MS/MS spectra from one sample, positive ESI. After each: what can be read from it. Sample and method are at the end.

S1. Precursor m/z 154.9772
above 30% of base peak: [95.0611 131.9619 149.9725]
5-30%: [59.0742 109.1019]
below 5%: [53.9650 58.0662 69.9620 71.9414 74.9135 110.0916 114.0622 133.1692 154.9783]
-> Formula: undetermined. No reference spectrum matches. Retention time: 12.2 min.

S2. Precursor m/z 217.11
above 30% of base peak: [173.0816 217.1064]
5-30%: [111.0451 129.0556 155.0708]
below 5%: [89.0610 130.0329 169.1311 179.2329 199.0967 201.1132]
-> Small ions: 111.0451 C6H7O2+. Formula: undetermined. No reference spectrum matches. Retention time: 12.7 min.

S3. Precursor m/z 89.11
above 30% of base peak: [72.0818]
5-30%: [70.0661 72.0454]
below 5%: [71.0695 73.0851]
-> Small ions: 72.0818 C4H10N+. Formula: undetermined. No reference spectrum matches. Retention time: 12.9 min.

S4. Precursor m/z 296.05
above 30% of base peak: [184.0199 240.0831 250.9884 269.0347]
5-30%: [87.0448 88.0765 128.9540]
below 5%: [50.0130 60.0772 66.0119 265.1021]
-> Small ions: 88.0765 C4H10NO+, 87.0448 C4H7O2+. Formula: undetermined. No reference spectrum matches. Retention time: 13.7 min.

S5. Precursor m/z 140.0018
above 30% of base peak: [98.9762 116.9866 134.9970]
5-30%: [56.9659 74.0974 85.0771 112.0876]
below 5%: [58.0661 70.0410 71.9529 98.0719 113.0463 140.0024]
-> Reads as inorganic or metal-containing ion. Retention time: 14.3 min.

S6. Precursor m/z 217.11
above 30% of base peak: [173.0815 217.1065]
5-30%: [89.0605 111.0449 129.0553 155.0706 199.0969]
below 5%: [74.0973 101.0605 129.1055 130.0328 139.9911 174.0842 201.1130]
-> Formula: undetermined. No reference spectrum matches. Retention time: 14.5 min.

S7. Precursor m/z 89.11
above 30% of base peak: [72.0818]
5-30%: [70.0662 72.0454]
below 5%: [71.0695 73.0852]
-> Small ions: 72.0818 C4H10N+. Formula: undetermined. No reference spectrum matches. Retention time: 14.5 min.

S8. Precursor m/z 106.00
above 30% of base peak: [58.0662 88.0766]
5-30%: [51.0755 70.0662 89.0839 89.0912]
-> Formula: undetermined. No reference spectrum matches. Retention time: 16.0 min.

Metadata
Acquired on: Q Exactive
Preparation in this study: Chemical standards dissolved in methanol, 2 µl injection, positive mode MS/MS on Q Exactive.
Extract: methanol
Run type: standard
Method: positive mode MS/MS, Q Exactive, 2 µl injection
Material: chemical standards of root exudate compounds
Data set: Library of exudate compounds
